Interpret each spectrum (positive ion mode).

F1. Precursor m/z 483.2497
314.2802 12.4, 313.2740 100.0 C19H37O3+, 239.2374 3.2, 173.0216 3.7, 155.0111 10.7, 148.9966 5.1, 98.9847 4.9, 95.0855 3.3
ID: C23H41NaO7P+; most likely C23H41O7P as [M+Na]+. No structure assigned. Class: Glycerophospholipids. (p = 0.80). RT = 427 s.
Possible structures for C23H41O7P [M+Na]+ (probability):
  CCC=CCC=CCC=CCCCCCCCC(=O)OCC(O)COP(=O)(O)OCC, p=0.49
  none of these, p=0.51

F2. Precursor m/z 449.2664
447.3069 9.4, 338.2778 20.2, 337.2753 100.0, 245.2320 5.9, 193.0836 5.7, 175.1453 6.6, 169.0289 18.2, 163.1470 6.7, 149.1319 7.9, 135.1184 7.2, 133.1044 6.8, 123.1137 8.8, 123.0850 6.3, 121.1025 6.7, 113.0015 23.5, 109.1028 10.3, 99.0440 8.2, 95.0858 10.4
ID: Fragments with one fitting formula: 135.1184 C10H15+, 121.1025 C9H13+, 95.0858 C7H11+. No formula scored well. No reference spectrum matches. RT = 437 s

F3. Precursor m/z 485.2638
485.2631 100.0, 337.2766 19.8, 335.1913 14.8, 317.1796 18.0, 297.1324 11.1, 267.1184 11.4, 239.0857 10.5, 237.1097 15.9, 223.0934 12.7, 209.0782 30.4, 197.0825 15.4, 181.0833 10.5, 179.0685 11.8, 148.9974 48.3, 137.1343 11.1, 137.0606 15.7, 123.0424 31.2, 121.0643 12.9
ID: No formula scored well. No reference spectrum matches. RT = 455 s

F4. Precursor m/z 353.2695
261.2213 100.0, 173.1333 50.0 C13H17+, 163.1498 32.3 C12H19+, 159.1177 33.1 C12H15+, 149.1337 55.1 C11H17+, 147.1173 35.4 C11H15+, 145.1017 38.3 C11H13+, 135.1175 68.0 C10H15+, 133.1016 47.9 C10H13+, 131.0860 49.7 C10H11+, 121.1021 74.1 C9H13+, 119.0865 38.8 C9H11+, 109.1017 64.2 C8H13+, 107.0864 70.1 C8H11+, 95.0866 83.3 C7H11+, 93.0710 59.9 C7H9+, 81.0705 74.8 C6H9+, 79.0554 38.5 C6H7+
ID: The ion is C21H37O4+. Class: Fatty Acyls. (p = 1.00). RT = 456 s

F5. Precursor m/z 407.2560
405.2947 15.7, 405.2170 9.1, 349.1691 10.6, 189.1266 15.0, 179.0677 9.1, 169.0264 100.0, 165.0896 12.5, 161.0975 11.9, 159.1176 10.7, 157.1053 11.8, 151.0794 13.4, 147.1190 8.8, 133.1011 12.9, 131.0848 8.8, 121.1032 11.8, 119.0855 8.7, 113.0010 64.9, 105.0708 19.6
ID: Fragments with one fitting formula: 159.1176 C12H15+, 133.1011 C10H13+, 119.0855 C9H11+, 105.0708 C8H9+. No formula scored well. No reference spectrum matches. RT = 460 s

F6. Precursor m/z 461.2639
461.2642 100.0 C21H43NaO7P+ (precursor), 459.3270 3.6, 443.2525 4.5, 415.2278 4.7, 353.2679 11.0 C19H38NaO4+, 314.2829 7.3, 313.2741 36.1 C19H37O3+, 223.0366 8.1 C5H13NaO6P+, 197.0814 5.3, 181.0865 5.3 C10H13O3+, 157.0172 3.7, 150.0018 3.6, 148.9969 30.0, 137.0980 4.6, 137.0566 4.4, 123.0814 5.1 C8H11O+, 123.0428 9.2, 97.0655 7.7 C6H9O+
ID: [M+Na]+ of C21H43O7P; a weak lead is CCCCCCCCCCCCCCCC(=O)OCC(O)COP(=O)(O)OCC or something close to it. Class: Glycerophospholipids. This ion alone may not settle the call. (p = 0.63). RT = 474 s

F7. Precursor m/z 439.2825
315.2810 3.1, 314.2782 25.0, 313.2745 100.0 C19H37O3+, 239.2389 3.3, 237.1103 3.5, 201.0546 7.3, 184.0457 5.1, 183.0422 55.3 C5H12O5P+, 155.0114 62.3 C3H8O5P+, 127.0170 18.2 C2H8O4P+, 123.0424 3.5, 98.9849 27.7 H4O4P+, 95.0857 3.4
ID: [M+H]+ of C21H43O7P; a weak lead is CCCCCCCCCCCCCCCC(=O)OCC(O)COP(=O)(O)OCC or something close to it. Class: Glycerophospholipids. (p = 0.69). RT = 476 s.
Possible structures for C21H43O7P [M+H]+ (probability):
  CCCCCCCCCCCCCCCC(=O)OCC(O)COP(=O)(O)OCC, p=0.69
  CCCCCCCCCCCCCCCC(=O)OCC(O)COP(=O)(OC)OC, p=0.07
  none of these, p=0.24

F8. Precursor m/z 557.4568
557.4570 23.3 C36H61O4+ (precursor), 295.1158 14.7, 280.2354 20.0, 279.2329 100.0 C18H31O2+, 243.2111 14.8 C18H27+, 237.1096 18.6, 209.0780 14.3, 187.1485 13.6 C14H19+, 173.1325 18.2, 149.1326 14.1 C11H17+, 137.1324 22.8 C10H17+, 135.1166 15.4, 123.1172 43.9 C9H15+, 123.0426 16.8, 121.1018 16.4 C9H13+, 109.1020 70.8 C8H13+, 95.0862 56.6 C7H11+, 81.0710 33.9 C6H9+
ID: Ion formula probably C36H61O4+. (p = 0.60). RT = 486 s

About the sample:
Species named by the depositors: Homo sapiens
Acquired on: maXis
Material: pumpkin.blossoms.courgette.flowers
Method: C18 RP-UHPLC, positive polarity, Bruker maXis Impact
Extract: ethanol
Project: CIAO C18-LC-MS/MS Positive Polarity
MassIVE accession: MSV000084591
